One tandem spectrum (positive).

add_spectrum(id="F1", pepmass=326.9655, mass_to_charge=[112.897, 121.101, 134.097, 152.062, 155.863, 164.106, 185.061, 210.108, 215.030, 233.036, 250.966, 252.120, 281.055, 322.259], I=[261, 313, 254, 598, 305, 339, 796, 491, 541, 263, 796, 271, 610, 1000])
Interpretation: Formula: undetermined. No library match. The spectrum may be mixed. tR 17.0 min. Energy setting: 15.

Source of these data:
Instrument: Waters SYNAPT G2-S
